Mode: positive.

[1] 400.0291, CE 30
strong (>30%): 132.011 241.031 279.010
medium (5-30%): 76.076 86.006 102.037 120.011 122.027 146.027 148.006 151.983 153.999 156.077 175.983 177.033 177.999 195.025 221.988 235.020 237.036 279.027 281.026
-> Ion C11H18N3O7S3+, likely [M+H]+ of C11H17N3O7S3; structure open. (p = 0.82). Elutes at 12.1 min.
Candidates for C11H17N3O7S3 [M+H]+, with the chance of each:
  NC(CSSCC(NC(=O)C1CSC(C(=O)O)N1)C(=O)O)C(=O)O (in silico), p=13%
  NC(CSSCC(NC(=O)C1NC(C(=O)O)CS1)C(=O)O)C(=O)O (in silico), p=3%
  none of these, p=84%
Annotated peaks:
  76.076 = C3H10NO+
  86.006 = C3H4NS+
  102.037 = C4H8NS+
  120.011 = C3H6NO2S+
  122.027 = C3H8NO2S+
  132.011 = C4H6NO2S+
  146.027 = C5H8NO2S+
  148.006 = C4H6NO3S+
  156.077 = C6H10N3O2+
  177.033 = C5H9N2O3S+
  221.988 = C6H8NO4S2+
  235.020 = C7H11N2O3S2+
  237.036 = C7H13N2O3S2+
  241.031 = C6H13N2O4S2+
  279.010 = C8H11N2O5S2+
  281.026 = C8H13N2O5S2+

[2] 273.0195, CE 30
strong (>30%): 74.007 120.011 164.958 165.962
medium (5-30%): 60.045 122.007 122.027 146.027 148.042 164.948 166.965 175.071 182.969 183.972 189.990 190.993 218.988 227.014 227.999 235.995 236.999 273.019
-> Mass differences fit 2 H2O to 236.999. No formula scored well. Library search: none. Elutes at 12.2 min.

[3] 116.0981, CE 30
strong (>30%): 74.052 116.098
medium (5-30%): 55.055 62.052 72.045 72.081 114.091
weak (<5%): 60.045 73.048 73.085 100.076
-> Ion formula probably C6H12NO+. What was isolated is the M+2 isotope of that ion. (p = 0.62). Elutes at 12.2 min.

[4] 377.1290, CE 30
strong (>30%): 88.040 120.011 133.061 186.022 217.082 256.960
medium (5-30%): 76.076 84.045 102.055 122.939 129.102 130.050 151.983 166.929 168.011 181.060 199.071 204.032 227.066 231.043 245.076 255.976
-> Ion C13H21N4O9+, likely [M+H]+ of C13H20N4O9; structure open. This scan alone may not settle the call. (p = 0.92). Elutes at 12.2 min.
Candidates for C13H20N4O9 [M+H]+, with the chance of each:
  Asp-Glu-Asn, NC(=O)CC(NC(=O)C(CCC(=O)O)NC(=O)C(N)CC(=O)O)C(=O)O, p=41%
  Glu-Asp-Asn, NC(=O)CC(NC(=O)C(CC(=O)O)NC(=O)C(N)CCC(=O)O)C(=O)O, p=3%
  none of these, p=56%
Annotated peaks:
  76.076 = C3H10NO+
  84.045 = C4H6NO+
  88.040 = C3H6NO2+
  102.055 = C4H8NO2+
  129.102 = C6H13N2O+
  130.050 = C5H8NO3+
  133.061 = C4H9N2O3+
  151.983 = C2H2NO7+
  181.060 = C8H9N2O3+
  199.071 = C8H11N2O4+
  217.082 = C8H13N2O5+
  227.066 = C9H11N2O5+
  245.076 = C9H13N2O6+

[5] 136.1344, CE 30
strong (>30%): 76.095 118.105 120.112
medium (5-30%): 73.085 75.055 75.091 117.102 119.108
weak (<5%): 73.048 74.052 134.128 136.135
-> Mass differences fit NH3 to 119.108. No formula scored well. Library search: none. Elutes at 12.2 min.

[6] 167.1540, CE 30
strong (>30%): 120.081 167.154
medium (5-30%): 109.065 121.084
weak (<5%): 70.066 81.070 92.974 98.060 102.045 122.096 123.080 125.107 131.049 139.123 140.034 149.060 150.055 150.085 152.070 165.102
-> The ion is C10H19N2+. Another ion of the same compound would help confirm this. Elutes at 12.3 min.

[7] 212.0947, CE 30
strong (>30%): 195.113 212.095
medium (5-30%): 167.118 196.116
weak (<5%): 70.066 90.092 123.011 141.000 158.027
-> Ion formula probably C7H18NO4S+. The spectrum may be mixed. Elutes at 12.2 min.

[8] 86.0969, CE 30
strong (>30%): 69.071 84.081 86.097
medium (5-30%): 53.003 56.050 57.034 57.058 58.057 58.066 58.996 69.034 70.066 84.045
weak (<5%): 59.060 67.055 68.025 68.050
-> Ion C5H12N+, likely [M+H]+ of C5H11N; structure open. Elutes at 12.1 min.

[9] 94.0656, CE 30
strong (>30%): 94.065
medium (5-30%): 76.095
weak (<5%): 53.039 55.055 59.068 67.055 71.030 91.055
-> Mass differences fit HCN to 67.055. No formula scored well. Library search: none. Elutes at 12.2 min.

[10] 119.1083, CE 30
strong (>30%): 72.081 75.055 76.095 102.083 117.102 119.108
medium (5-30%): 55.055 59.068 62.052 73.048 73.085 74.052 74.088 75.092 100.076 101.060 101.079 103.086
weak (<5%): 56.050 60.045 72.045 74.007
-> Mass differences fit NH3 to 102.083, C2H7N to 74.052. No formula scored well. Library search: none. Elutes at 12.3 min.

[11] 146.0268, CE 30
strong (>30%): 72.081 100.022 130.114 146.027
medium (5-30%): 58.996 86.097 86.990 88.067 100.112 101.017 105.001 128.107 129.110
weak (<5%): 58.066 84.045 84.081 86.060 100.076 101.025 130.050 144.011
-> Ion C5H8NO2S+, likely [M+H]+ of C5H7NO2S; structure open. Elutes at 12.1 min.

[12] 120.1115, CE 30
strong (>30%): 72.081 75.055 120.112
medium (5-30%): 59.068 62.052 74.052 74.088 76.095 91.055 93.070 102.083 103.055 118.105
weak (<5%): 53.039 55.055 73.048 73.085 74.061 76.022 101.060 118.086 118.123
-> Small ions: 75.055 C2H7N2O+. No formula scored well. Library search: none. Elutes at 12.2 min.

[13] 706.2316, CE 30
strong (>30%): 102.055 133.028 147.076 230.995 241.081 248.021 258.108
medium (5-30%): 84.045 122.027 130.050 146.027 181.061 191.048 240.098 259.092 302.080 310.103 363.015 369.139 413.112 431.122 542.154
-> Small ions: 147.076 C5H11N2O3+, 130.050 C5H8NO3+, 102.055 C4H8NO2+, 84.045 C4H6NO+. Possible markers: 84.045 (glutamate or glutamine fragment). No formula scored well. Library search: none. Elutes at 12.2 min.

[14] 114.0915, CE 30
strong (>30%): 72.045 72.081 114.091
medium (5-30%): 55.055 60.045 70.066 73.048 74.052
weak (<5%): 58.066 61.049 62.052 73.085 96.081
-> Mass differences fit C2H2O to 72.081, C3H6 to 72.045. Small ions: 96.081 C6H10N+, 72.081 C4H10N+, 72.045 C3H6NO+, 70.066 C4H8N+. Possible markers: 70.066 (proline immonium). No formula scored well. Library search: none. Elutes at 12.2 min.

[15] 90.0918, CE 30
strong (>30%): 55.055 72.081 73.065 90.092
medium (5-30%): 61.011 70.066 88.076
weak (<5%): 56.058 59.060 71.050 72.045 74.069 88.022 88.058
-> Mass differences fit NH3 to 73.065, H2O to 72.081, H2O + NH3 to 55.055. Small ions: 88.076 C4H10NO+, 73.065 C4H9O+, 72.081 C4H10N+. No formula scored well. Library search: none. Elutes at 12.1 min.

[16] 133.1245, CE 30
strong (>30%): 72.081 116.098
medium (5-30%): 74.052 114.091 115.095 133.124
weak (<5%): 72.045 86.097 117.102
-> The ion is C6H15N2O+. What was isolated is the M+2 isotope of that ion. Elutes at 12.1 min.

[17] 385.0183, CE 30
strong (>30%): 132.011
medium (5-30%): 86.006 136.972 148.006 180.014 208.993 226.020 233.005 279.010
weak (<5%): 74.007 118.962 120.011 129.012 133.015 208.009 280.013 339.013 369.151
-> Ion formula probably C11H17N2O7S3+. (p = 0.53). Elutes at 12.2 min.
Annotated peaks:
  86.006 = C3H4NS+
  120.011 = C3H6NO2S+
  132.011 = C4H6NO2S+
  148.006 = C4H6NO3S+
  208.993 = C6H9O4S2+
  226.020 = C6H12NO4S2+
  233.005 = C7H9N2O3S2+
  279.010 = C8H11N2O5S2+

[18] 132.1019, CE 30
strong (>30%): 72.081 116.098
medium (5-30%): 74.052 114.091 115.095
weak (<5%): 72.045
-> Ion C6H14NO2+, likely [M+H]+ of C6H13NO2; structure open. Some main peaks are unassigned, so the spectrum may be mixed. The spectrum may be mixed. Elutes at 12.2 min.

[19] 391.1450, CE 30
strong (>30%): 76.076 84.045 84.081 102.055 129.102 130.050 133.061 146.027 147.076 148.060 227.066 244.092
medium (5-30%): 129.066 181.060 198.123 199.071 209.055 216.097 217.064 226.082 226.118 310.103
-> Tentatively Glu-Asp-Gln, NC(=O)CCC(NC(=O)C(CC(=O)O)NC(=O)C(N)CCC(=O)O)C(=O)O or a related isomer (C14H22N4O9, [M+H]+). (p = 0.51). Elutes at 12.1 min.
Candidates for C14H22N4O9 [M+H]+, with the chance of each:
  Glu-Asp-Gln, NC(=O)CCC(NC(=O)C(CC(=O)O)NC(=O)C(N)CCC(=O)O)C(=O)O, p=14%
  none of these, p=86%
Annotated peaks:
  76.076 = C3H10NO+
  84.045 = C4H6NO+
  84.081 = C5H10N+
  102.055 = C4H8NO2+
  129.066 = C5H9N2O2+
  129.102 = C6H13N2O+
  130.050 = C5H8NO3+
  133.061 = C4H9N2O3+
  147.076 = C5H11N2O3+
  148.060 = C5H10NO4+
  181.060 = C8H9N2O3+
  198.123 = C9H16N3O2+
  199.071 = C8H11N2O4+
  209.055 = C9H9N2O4+
  216.097 = C8H14N3O4+
  226.082 = C9H12N3O4+
  226.118 = C10H16N3O3+
  227.066 = C9H11N2O5+
  244.092 = C9H14N3O5+
  310.103 = C13H16N3O6+ (loss of CH7NO3)

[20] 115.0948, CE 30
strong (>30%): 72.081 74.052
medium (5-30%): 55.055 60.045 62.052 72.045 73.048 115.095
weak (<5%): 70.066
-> Ion formula probably C6H12NO+. What was isolated is the M+1 isotope of that ion. (p = 0.84). Elutes at 12.2 min.

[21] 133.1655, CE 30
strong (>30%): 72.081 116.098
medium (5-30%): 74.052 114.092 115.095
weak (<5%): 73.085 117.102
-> No formula scored well. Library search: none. The spectrum may be mixed. Elutes at 12.3 min.

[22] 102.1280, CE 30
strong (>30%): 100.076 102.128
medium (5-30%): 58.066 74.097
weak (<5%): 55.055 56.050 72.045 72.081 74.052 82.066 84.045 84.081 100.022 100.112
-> Ion formula probably C6H16N+. The call may need more than this one scan. Elutes at 12.2 min.

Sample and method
Species: Mus musculus gut microbiota
MS platform: Thermo Q Exactive Orbitrap
Study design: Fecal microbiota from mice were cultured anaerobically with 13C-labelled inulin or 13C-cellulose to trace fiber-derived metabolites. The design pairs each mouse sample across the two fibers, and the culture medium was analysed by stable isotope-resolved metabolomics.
Sample: material: culture medium of fecal microbiota; dose: 4 g/L; treatment: 13C-inulin; method: HILIC positive mode; time: 24 h
Title: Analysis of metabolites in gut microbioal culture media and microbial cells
